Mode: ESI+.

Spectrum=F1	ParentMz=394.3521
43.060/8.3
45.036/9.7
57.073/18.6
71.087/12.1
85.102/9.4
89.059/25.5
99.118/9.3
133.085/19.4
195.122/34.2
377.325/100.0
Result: C21H48NO5+; most likely C21H44O5 as [M+NH4]+. No structure assigned. Likely class: Organooxygen compounds. Estimated probability 0.88. Retention 8.0 min.
Possible structures for C21H44O5 [M+NH4]+ (probability): 2-[2-[2-(2-tridecoxyethoxy)ethoxy]ethoxy]ethanol, CCCCCCCCCCCCCOCCOCCOCCOCCO, p=0.25 | 2-[2-[2-[2-(11-methyldodecoxy)ethoxy]ethoxy]ethoxy]ethanol, CC(C)CCCCCCCCCCOCCOCCOCCOCCO, p=0.03 | not listed, p=0.72
Peaks: 377.325: C21H45O5+ (loss of NH3) | 195.122: C8H19O5+ | 99.118: C7H15+ | 85.102: C6H13+ | 71.087: C5H11+

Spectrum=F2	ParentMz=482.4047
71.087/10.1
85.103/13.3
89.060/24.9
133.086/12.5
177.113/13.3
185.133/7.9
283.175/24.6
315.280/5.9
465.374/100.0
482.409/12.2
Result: C25H56NO7+; most likely C25H52O7 as [M+NH4]+. No structure assigned. Retention 8.0 min.

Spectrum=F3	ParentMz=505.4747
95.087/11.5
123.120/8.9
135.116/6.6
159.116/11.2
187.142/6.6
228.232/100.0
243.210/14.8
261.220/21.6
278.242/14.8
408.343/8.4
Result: Best ion formula, uncertain: C32H61N2O2+. Estimated probability 0.68. Retention 8.0 min.
Possible structures for C32H57NO2 [M+NH4]+ (probability): CCC=CCC=CCC=CCCCCCCCC(=O)NC(=O)CCCCCCCCCCCCC (in silico), p=0.20 | not listed, p=0.80
Peaks: 261.220: C18H29O+ | 243.210: C18H27+ | 228.232: C14H30NO+ | 159.116: C12H15+ | 135.116: C10H15+ | 95.087: C7H11+

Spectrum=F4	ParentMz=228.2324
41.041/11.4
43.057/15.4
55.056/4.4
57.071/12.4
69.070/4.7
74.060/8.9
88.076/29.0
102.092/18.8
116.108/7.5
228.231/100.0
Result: [M+H]+ of C14H29NO; probably Tetradecanamide, CCCCCCCCCCCCCC(N)=O or a near isomer. Likely class: Fatty Acyls. Estimated probability 0.89. Retention 8.0 min.
Possible structures for C14H29NO [M+H]+ (probability): Tetradecanamide, CCCCCCCCCCCCCC(N)=O, p=0.89 | not listed, p=0.11
Peaks: 228.231: C14H30NO+ (precursor) | 116.108: C6H14NO+ | 102.092: C5H12NO+ | 88.076: C4H10NO+ | 74.060: C3H8NO+ | 69.070: C5H9+ | 57.071: C4H9+ | 55.056: C4H7+

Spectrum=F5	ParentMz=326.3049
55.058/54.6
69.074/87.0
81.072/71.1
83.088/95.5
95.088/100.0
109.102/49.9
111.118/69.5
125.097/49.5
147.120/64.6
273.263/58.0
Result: Ion formula C20H40NO2+; adduct and structure open. A better scan would help confirm this. Some main peaks are unassigned, so the spectrum may be mixed. Retention 8.0 min.

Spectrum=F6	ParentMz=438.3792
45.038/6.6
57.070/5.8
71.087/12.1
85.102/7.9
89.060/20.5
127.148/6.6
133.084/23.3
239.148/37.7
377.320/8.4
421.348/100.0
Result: Best ion formula, uncertain: C23H52NO6+. This ion alone may not settle the call. Retention 8.0 min.

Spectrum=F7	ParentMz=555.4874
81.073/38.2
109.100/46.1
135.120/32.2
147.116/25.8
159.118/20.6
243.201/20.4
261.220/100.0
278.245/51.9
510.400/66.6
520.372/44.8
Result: Best ion formula, uncertain: C36H63N2O2+. A better scan would help confirm this. Estimated probability 0.83. Retention 8.0 min.
Peaks: 261.220: C18H29O+ | 159.118: C12H15+ | 147.116: C11H15+ | 109.100: C8H13+

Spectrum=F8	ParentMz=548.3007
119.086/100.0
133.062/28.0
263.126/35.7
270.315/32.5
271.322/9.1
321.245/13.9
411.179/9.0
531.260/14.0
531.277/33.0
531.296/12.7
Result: C33H42NO6+; most likely C33H38O6 as [M+NH4]+. No structure assigned. A better scan would help confirm this. Estimated probability 0.84. Retention 8.0 min.
Peaks: 531.277: C33H39O6+ (loss of NH3) | 411.179: C24H27O6+ | 321.245: C20H33O3+ | 263.126: C15H19O4+ | 119.086: C9H11+

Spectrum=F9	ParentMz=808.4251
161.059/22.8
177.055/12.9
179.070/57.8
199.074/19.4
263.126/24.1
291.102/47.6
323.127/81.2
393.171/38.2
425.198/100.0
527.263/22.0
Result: C45H62NO12+; most likely C45H58O12 as [M+NH4]+. No structure assigned. Estimated probability 0.79. Retention 8.0 min.
Possible structures for C45H58O12 [M+NH4]+ (probability): COc1cc(C(Oc2ccc(C=CCOC(=O)CC(C)C)cc2OC)C(COC(=O)CC(C)C)Oc2ccc(C=CCOC(=O)CC(C)C)cc2OC)ccc1O (in silico), p=0.19 | not listed, p=0.81
Peaks: 527.263: C30H39O8+ | 393.171: C24H25O5+ | 323.127: C20H19O4+ | 291.102: C19H15O3+ | 263.126: C15H19O4+ | 199.074: C13H11O2+ | 179.070: C10H11O3+ | 177.055: C10H9O3+ | 161.059: C10H9O2+

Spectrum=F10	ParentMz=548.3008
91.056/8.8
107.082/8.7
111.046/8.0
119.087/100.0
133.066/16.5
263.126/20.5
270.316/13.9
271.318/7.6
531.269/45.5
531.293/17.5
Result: C33H42NO6+; most likely C33H38O6 as [M+NH4]+. No structure assigned. A better scan would help confirm this. Estimated probability 0.84. Retention 8.0 min.
Peaks: 263.126: C15H19O4+ | 133.066: C9H9O+ | 119.087: C9H11+ | 111.046: C6H7O2+ | 91.056: C7H7+

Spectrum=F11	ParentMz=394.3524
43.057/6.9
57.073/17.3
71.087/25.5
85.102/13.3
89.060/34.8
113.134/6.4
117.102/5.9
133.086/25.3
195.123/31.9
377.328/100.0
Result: C21H48NO5+; most likely C21H44O5 as [M+NH4]+. No structure assigned. Estimated probability 0.89. Retention 8.1 min.
Possible structures for C21H44O5 [M+NH4]+ (probability): 2-[2-[2-(2-tridecoxyethoxy)ethoxy]ethoxy]ethanol, CCCCCCCCCCCCCOCCOCCOCCOCCO, p=0.25 | 2-[2-[2-[2-(11-methyldodecoxy)ethoxy]ethoxy]ethoxy]ethanol, CC(C)CCCCCCCCCCOCCOCCOCCOCCO, p=0.03 | not listed, p=0.72
Peaks: 377.328: C21H45O5+ (loss of NH3) | 195.123: C8H19O5+ | 113.134: C8H17+ | 85.102: C6H13+ | 71.087: C5H11+

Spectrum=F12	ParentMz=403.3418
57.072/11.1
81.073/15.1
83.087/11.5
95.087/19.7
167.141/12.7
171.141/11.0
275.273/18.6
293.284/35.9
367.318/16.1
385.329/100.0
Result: A weak lead: MG 20:0;O, C23H46O5, [M+H]+. Estimated probability 0.74. Retention 8.1 min.
Peaks: 385.329: C23H45O4+ (loss of H2O) | 367.318: C23H43O3+ (loss of 2 H2O) | 293.284: C20H37O+ | 275.273: C20H35+ | 95.087: C7H11+ | 83.087: C6H11+

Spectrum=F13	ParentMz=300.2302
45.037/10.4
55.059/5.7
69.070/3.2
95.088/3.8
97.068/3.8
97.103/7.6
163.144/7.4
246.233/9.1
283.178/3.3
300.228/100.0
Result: Ion formula C18H31NNaO+; adduct and structure open. This ion alone may not settle the call. Retention 8.1 min.

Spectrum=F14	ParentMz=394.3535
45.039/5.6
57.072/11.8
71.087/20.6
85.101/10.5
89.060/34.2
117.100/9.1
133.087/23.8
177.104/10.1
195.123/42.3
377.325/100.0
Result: C21H48NO5+; most likely C21H44O5 as [M+NH4]+. No structure assigned. Estimated probability 0.90. Retention 8.1 min.
Possible structures for C21H44O5 [M+NH4]+ (probability): 2-[2-[2-(2-tridecoxyethoxy)ethoxy]ethoxy]ethanol, CCCCCCCCCCCCCOCCOCCOCCOCCO, p=0.25 | 2-[2-[2-[2-(11-methyldodecoxy)ethoxy]ethoxy]ethoxy]ethanol, CC(C)CCCCCCCCCCOCCOCCOCCOCCO, p=0.03 | not listed, p=0.72
Peaks: 377.325: C21H45O5+ (loss of NH3) | 195.123: C8H19O5+ | 85.101: C6H13+ | 71.087: C5H11+

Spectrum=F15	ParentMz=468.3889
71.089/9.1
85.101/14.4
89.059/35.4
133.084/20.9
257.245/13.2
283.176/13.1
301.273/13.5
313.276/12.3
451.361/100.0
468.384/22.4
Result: [M+NH4]+ of C24H50O7; a weak lead is Hexaethylene glycol monododecyl ether, CCCCCCCCCCCCOCCOCCOCCOCCOCCOCCO or something close to it. Estimated probability 0.52. Retention 8.1 min.
Possible structures for C24H50O7 [M+NH4]+ (probability): Hexaethylene glycol monododecyl ether, CCCCCCCCCCCCOCCOCCOCCOCCOCCOCCO, p=0.52 | not listed, p=0.48
Peaks: 451.361: C24H51O7+ (loss of NH3) | 283.176: C12H27O7+ | 85.101: C6H13+

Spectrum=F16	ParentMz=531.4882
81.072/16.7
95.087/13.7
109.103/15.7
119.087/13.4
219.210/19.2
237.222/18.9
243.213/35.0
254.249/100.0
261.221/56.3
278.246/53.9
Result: Small ions: 109.103 C8H13+, 95.087 C7H11+, 81.072 C6H9+. Tentative formulas, best first: C34H63N2O2+ 0.46. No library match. Retention 8.1 min.

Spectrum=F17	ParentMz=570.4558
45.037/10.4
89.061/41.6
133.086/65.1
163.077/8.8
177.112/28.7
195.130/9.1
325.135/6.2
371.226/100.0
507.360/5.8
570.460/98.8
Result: C29H64NO9+; most likely C29H60O9 as [M+NH4]+. No structure assigned. Likely class: Organooxygen compounds. Estimated probability 0.90. Retention 8.2 min.
Possible structures for C29H60O9 [M+NH4]+ (probability): CCCCCCCCCCCC(C)OCCOCCOCCOCCOCCOCCOCCOCCO, p=0.26 | CCCCCCCCCCCCCOCCOCCOCCOCCOCCOCCOCCOCCO, p=0.14 | CCCCCCCCCCC(CC)OCCOCCOCCOCCOCCOCCOCCOCCO (in silico), p=0.04 | CCCCCCC(CCCCCC)OCCOCCOCCOCCOCCOCCOCCOCCO (in silico), p=0.03 | not listed, p=0.53
Peaks: 570.460: C29H64NO9+ (precursor) | 371.226: C16H35O9+ | 177.112: C8H17O4+ | 163.077: C10H11O2+ | 133.086: C6H13O3+ | 89.061: C4H9O2+

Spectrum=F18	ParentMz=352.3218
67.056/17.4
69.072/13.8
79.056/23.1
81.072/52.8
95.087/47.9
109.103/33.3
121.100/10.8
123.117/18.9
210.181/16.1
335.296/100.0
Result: C22H42NO2+; most likely C22H38O2 as [M+NH4]+. No structure assigned. Estimated probability 0.89. Retention 8.2 min.
Peaks: 335.296: C22H39O2+ (loss of NH3) | 123.117: C9H15+ | 121.100: C9H13+ | 109.103: C8H13+ | 95.087: C7H11+ | 81.072: C6H9+ | 79.056: C6H7+ | 69.072: C5H9+ | 67.056: C5H7+

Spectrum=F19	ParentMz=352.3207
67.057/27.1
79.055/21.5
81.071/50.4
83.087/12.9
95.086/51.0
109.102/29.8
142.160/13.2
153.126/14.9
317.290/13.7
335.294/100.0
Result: C22H42NO2+; most likely C22H38O2 as [M+NH4]+. No structure assigned. Likely class: Fatty Acyls. Estimated probability 0.88. Retention 8.2 min.
Peaks: 335.294: C22H39O2+ (loss of NH3) | 109.102: C8H13+ | 95.086: C7H11+ | 83.087: C6H11+ | 81.071: C6H9+ | 79.055: C6H7+

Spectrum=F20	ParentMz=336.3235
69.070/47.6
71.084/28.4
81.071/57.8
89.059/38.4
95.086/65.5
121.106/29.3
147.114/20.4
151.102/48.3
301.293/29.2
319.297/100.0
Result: Best ion formula, uncertain: C22H42NO+. Estimated probability 0.58. Retention 8.2 min.
Peaks: 319.297: C22H39O+ (loss of NH3) | 301.293: C22H37+ (loss of H2O + NH3) | 95.086: C7H11+ | 81.071: C6H9+ | 71.084: C5H11+ | 69.070: C5H9+

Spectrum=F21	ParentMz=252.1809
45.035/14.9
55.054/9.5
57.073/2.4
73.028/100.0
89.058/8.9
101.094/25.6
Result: Tentatively 2-[2-(2-butoxyethoxy)ethoxy]ethyl formate, CCCCOCCOCCOCCOC=O (C11H22O5, [M+NH4]+). Estimated probability 0.51. Retention 8.2 min.
Possible structures for C11H22O5 [M+NH4]+ (probability): 2-[2-(2-butoxyethoxy)ethoxy]ethyl formate, CCCCOCCOCCOCCOC=O, p=0.51 | not listed, p=0.49
Peaks: 73.028: C3H5O2+ | 55.054: C4H7+ | 45.035: C2H5O+

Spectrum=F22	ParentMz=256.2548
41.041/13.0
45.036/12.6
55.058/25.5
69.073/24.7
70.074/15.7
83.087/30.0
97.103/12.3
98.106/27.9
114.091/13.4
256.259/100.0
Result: No formula scored well. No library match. Retention 8.3 min.

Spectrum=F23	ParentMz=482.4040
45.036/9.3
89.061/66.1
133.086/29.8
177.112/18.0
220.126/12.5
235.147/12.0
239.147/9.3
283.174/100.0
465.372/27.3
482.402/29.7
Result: C25H56NO7+; most likely C25H52O7 as [M+NH4]+. No structure assigned. Estimated probability 0.88. Retention 8.3 min.
Possible structures for C25H52O7 [M+NH4]+ (probability): CCCCCCCCCCCCCOCCOCCOCCOCCOCCOCCO, p=0.28 | CCCCCCCCCCCC(C)OCCOCCOCCOCCOCCOCCO (in silico), p=0.06 | not listed, p=0.66
Peaks: 482.402: C25H56NO7+ (precursor) | 283.174: C12H27O7+

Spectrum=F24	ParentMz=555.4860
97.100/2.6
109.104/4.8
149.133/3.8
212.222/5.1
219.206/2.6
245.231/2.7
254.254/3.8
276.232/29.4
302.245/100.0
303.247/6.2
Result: Tentative formulas, best first: C31H63N4O4+ 0.09. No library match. Retention 8.3 min.

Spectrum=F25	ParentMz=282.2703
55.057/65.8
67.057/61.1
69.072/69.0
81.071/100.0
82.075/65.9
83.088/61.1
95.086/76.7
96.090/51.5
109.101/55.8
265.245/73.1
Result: Ion formula C18H34NO+; adduct and structure open. What was isolated is the M+2 isotope of that ion. Retention 8.3 min.

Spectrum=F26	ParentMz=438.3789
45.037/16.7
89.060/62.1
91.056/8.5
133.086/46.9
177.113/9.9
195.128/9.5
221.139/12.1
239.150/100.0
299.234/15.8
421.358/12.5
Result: C23H52NO6+; most likely C23H48O6 as [M+NH4]+. No structure assigned. Likely class: Organooxygen compounds. Estimated probability 0.88. Retention 8.3 min.
Possible structures for C23H48O6 [M+NH4]+ (probability): 2-[2-[2-[2-(2-tridecoxyethoxy)ethoxy]ethoxy]ethoxy]ethanol, CCCCCCCCCCCCCOCCOCCOCCOCCOCCO, p=0.15 | CCCCCCCCCCCC(C)OCCOCCOCCOCCOCCO (in silico), p=0.05 | not listed, p=0.80
Peaks: 421.358: C23H49O6+ (loss of NH3) | 239.150: C10H23O6+ | 91.056: C7H7+

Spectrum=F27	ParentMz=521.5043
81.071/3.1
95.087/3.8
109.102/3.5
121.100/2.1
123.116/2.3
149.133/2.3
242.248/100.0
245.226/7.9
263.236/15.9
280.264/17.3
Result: Tentative formulas, best first: C33H65N2O2+ 0.42. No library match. Retention 8.4 min.

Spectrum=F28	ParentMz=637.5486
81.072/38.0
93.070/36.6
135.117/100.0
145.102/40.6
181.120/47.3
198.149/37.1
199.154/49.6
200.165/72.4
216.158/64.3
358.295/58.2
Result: Best ion formula, uncertain: C38H73N2O5+. A better scan would help confirm this. Estimated probability 0.77. Retention 8.4 min.
Peaks: 358.295: C20H40NO4+ | 216.158: C11H22NO3+ | 200.165: C11H22NO2+ | 198.149: C11H20NO2+ | 181.120: C6H17N2O4+ | 145.102: C11H13+ | 135.117: C10H15+ | 93.070: C7H9+ | 81.072: C6H9+

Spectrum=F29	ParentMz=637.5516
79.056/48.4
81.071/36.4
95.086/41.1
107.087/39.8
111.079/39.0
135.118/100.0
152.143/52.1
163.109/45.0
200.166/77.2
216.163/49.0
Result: Best ion formula, uncertain: C38H73N2O5+. A better scan would help confirm this. Estimated probability 0.78. Retention 8.4 min.
Peaks: 200.166: C11H22NO2+ | 163.109: C6H15N2O3+ | 152.143: C10H18N+ | 135.118: C10H15+ | 107.087: C8H11+ | 95.086: C7H11+ | 81.071: C6H9+ | 79.056: C6H7+

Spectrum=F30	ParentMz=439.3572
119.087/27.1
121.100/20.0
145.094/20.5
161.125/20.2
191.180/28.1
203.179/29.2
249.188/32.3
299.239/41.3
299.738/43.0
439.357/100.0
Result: Ion formula C30H47O2+; adduct and structure open. Estimated probability 0.99. Retention 8.4 min.
Peaks: 439.357: C30H47O2+ (precursor) | 299.239: C21H31O+ | 249.188: C16H25O2+ | 203.179: C15H23+ | 191.180: C14H23+ | 121.100: C9H13+ | 119.087: C9H11+

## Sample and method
Instrument: TripleTOF 5600
Sample metadata: method: positive mode, TripleTOF 5600; run type: pooled QC
Study: Nitrogen deposition soil samples
Tags: untargeted soil metabolomics
Repository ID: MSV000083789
